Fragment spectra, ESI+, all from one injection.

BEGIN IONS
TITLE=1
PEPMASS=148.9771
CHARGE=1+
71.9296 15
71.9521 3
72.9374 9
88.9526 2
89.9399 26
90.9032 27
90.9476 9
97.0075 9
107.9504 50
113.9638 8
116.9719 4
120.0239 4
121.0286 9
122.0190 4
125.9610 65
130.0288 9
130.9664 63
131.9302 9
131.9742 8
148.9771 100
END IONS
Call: Reads as inorganic or metal-containing ion. Retention time: 4 s.

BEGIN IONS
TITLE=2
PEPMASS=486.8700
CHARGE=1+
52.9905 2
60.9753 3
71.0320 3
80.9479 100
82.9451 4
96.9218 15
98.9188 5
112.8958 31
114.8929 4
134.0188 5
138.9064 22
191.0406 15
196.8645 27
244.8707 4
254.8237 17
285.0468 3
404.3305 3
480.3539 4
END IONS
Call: Reads as inorganic or metal-containing ion. Retention time: 15 s.

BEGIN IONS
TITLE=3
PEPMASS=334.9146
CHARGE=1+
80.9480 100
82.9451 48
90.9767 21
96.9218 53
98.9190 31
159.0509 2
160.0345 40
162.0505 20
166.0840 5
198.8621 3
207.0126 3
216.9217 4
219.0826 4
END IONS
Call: Reads as inorganic or metal-containing ion. Retention time: 15 s.

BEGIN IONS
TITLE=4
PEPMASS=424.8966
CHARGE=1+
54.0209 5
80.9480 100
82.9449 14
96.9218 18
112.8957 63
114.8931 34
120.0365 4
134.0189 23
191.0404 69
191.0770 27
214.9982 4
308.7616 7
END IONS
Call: Reads as inorganic or metal-containing ion. Retention time: 15 s.

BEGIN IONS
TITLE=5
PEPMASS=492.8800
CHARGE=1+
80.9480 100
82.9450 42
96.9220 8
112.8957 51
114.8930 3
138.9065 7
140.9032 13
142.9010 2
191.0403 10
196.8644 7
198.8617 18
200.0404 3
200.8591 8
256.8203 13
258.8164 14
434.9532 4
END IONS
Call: Reads as inorganic or metal-containing ion. Retention time: 16 s.

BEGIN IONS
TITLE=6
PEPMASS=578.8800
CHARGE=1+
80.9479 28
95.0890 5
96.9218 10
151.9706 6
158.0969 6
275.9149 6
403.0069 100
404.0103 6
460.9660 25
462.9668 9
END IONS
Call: Reads as inorganic or metal-containing ion. Retention time: 20 s.

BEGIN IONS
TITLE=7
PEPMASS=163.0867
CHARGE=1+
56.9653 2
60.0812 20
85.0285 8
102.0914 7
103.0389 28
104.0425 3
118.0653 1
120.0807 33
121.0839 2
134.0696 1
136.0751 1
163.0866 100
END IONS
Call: Best ion formula, uncertain: C9H11N2O+. Retention time: 28 s.

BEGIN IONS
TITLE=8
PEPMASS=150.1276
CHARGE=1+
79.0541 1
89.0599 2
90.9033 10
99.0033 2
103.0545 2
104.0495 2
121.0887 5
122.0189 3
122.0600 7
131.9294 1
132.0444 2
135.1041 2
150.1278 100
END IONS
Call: Best ion formula, uncertain: C10H16N+. This scan alone may not settle the call. Retention time: 35 s.

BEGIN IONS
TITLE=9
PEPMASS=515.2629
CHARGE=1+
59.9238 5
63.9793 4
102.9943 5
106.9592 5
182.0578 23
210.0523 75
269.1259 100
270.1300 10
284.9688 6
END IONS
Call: Best ion formula, uncertain: C28H36N4NaO4+. Retention time: 77 s.
Peak assignments: m/z 269.1259 C14H18N2NaO2+; m/z 210.0523 C11H9NNaO2+; m/z 182.0578 C10H9NNaO+

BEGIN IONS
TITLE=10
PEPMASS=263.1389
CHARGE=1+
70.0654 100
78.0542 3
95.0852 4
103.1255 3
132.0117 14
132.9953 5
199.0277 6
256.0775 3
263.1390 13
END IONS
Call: Likely formula C14H18N2O3 ([M+H]+, ion C14H19N2O3+). Retention time: 140 s.
Peak assignments: m/z 263.1390 C14H19N2O3+ (precursor); m/z 70.0654 C4H8N+ loss of C10H11NO3
Possible structures for C14H18N2O3 [M+H]+ (probability): Prolylyphenylalanine, O=C(O)C(Cc1ccccc1)NC(=O)C1CCCN1: 0.17; not listed: 0.83

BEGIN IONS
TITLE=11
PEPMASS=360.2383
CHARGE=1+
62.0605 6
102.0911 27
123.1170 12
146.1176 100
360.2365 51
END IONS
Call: Likely formula C18H33NO6 ([M+H]+, ion C18H34NO6+). This scan alone may not settle the call. Retention time: 147 s.
Peak assignments: m/z 360.2365 C18H34NO6+ (precursor); m/z 146.1176 C7H16NO2+; m/z 123.1170 C9H15+; m/z 102.0911 C5H12NO+; m/z 62.0605 C2H8NO+

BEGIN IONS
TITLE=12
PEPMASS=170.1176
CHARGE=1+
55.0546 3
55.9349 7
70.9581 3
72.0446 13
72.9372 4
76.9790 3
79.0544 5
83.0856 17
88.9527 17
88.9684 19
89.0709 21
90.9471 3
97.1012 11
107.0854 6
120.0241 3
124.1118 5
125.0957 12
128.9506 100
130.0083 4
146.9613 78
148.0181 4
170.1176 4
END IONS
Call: The ion is C9H16NO2+. Much of the strong signal is not assigned to this ion. Retention time: 153 s.

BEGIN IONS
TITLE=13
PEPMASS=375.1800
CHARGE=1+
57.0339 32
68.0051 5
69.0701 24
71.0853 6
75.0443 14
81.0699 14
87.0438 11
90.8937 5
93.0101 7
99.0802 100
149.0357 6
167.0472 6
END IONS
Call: Fragments with one fitting formula: 99.0802 C6H11O+, 87.0438 C4H7O2+, 81.0699 C6H9+, 75.0443 C3H7O2+, 71.0853 C5H11+, 69.0701 C5H9+, 57.0339 C3H5O+. No formula scored well. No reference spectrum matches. Retention time: 170 s.

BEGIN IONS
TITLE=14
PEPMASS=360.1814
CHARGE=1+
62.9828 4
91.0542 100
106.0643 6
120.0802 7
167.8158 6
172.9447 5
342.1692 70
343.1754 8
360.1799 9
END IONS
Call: Likely formula C20H25NO5 ([M+H]+, ion C20H26NO5+). Retention time: 171 s.
Peak assignments: m/z 360.1799 C20H26NO5+ (precursor); m/z 342.1692 C20H24NO4+ loss of H2O; m/z 120.0802 C8H10N+; m/z 106.0643 C7H8N+; m/z 91.0542 C7H7+
Possible structures for C20H25NO5 [M+H]+ (probability): 2-[(dibenzylamino)methyl]oxane-2,3,4,5-tetrol, OC1COC(O)(CN(Cc2ccccc2)Cc2ccccc2)C(O)C1O: 0.41; 1-(dibenzylamino)-3,4,5,6-tetrahydroxyhexan-2-one, O=C(CN(Cc1ccccc1)Cc1ccccc1)C(O)C(O)C(O)CO: 0.04; 3-(dibenzylamino)-6-(hydroxymethyl)oxane-2,4,5-triol, OCC1OC(O)C(N(Cc2ccccc2)Cc2ccccc2)C(O)C1O: 0.04; not listed: 0.51

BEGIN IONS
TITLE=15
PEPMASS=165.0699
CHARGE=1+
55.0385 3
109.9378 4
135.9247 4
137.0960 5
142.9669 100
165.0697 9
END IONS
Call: Best ion formula, uncertain: C13H9+. Possibly formed in the source. Much of the strong signal is not assigned to this ion. Retention time: 173 s.

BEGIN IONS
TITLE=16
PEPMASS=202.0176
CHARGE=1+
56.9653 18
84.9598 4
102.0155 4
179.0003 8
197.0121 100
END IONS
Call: Probably not a sample metabolite as such: calcium adduct ion, CaC9H8NO2+. Retention time: 178 s.

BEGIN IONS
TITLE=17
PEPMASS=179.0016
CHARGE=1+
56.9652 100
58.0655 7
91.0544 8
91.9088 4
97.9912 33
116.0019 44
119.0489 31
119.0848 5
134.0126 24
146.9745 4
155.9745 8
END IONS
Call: Probably not a sample metabolite as such: calcium adduct ion, CaC7H7O3+. Retention time: 179 s.

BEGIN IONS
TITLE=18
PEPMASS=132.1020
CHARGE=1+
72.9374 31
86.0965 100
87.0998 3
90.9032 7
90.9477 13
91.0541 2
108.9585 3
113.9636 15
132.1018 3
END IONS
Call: [M+H]+ of C6H13NO2; a weak lead is Isoleucine, CCC(C)C(N)C(=O)O or something close to it. Class: Carboxylic acids and derivatives. Retention time: 187 s.
Peak assignments: m/z 132.1018 C6H14NO2+ (precursor); m/z 86.0965 C5H12N+ loss of CH2O2
Possible structures for C6H13NO2 [M+H]+ (probability): Isoleucine, CCC(C)C(N)C(=O)O: 0.61; Leucine, CC(C)CC(N)C(=O)O: 0.06; not listed: 0.33

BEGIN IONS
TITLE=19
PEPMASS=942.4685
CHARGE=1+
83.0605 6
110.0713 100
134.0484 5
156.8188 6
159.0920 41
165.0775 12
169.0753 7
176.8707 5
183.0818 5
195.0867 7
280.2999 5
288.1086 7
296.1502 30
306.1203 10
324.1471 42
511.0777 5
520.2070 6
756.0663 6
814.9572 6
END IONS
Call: [M+H]+ of C43H63N11O13; a weak lead is CC(C)CC(NC(=O)C(CC(C)C)NC(=O)C(CO)NC(=O)C(C)NC(=O)C(CO)NC(=O)C(CCC(=O)O)NC(=O)C(Cc1c[nH]c2ccccc12)NC(=O)C(N)Cc1cnc[nH]1)C(=O)O or something close to it. Retention time: 188 s.
Peak assignments: m/z 324.1471 C19H20N2O3+•; m/z 280.2999 C19H38N+; m/z 169.0753 C11H9N2+; m/z 165.0775 C7H9N4O+; m/z 159.0920 C10H11N2+; m/z 110.0713 C5H8N3+; m/z 83.0605 C4H7N2+
Possible structures for C43H63N11O13 [M+H]+ (probability): CC(C)CC(NC(=O)C(CC(C)C)NC(=O)C(CO)NC(=O)C(C)NC(=O)C(CO)NC(=O)C(CCC(=O)O)NC(=O)C(Cc1c[nH]c2ccccc12)NC(=O)C(N)Cc1cnc[nH]1)C(=O)O: 0.65; not listed: 0.35

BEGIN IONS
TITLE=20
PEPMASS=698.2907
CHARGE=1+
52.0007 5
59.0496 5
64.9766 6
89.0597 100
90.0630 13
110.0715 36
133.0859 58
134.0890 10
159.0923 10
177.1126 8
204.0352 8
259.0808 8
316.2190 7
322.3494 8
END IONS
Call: Best ion formula, uncertain: C31H40N9O10+. Class: Polypeptides. This scan alone may not settle the call. Retention time: 190 s.
Peak assignments: m/z 259.0808 C11H15O7+; m/z 204.0352 C3H10NO9+; m/z 159.0923 C10H11N2+; m/z 133.0859 C6H13O3+; m/z 110.0715 C5H8N3+; m/z 89.0597 C4H9O2+; m/z 59.0496 C3H7O+

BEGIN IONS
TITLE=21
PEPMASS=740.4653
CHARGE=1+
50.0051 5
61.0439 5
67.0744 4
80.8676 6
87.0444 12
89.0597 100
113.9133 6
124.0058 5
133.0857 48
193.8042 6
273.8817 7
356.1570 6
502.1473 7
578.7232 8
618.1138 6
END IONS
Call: Fragments with one fitting formula: 133.0857 C6H13O3+, 89.0597 C4H9O2+, 87.0444 C4H7O2+. No formula scored well. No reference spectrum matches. Retention time: 195 s.

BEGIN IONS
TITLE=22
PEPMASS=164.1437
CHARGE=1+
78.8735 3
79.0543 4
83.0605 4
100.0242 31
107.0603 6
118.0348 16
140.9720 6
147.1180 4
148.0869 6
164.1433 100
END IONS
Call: Precursor loses NH3 to 147.1180. Fragments with one fitting formula: 79.0543 C6H7+. No formula scored well. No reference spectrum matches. Retention time: 197 s.

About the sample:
Sample origin: Homo sapiens
Instrument: Q Exactive
Preparation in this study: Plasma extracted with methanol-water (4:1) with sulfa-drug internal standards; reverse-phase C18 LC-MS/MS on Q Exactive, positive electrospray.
Material: blood plasma
Time: Visit1
Extract: methanol-water (4:1)
Sampling clock time: 23:15
Clinical group: sleep deprivation
Method: C18 positive mode Q Exactive
Dataset: ONR Primary - Human-Plasma
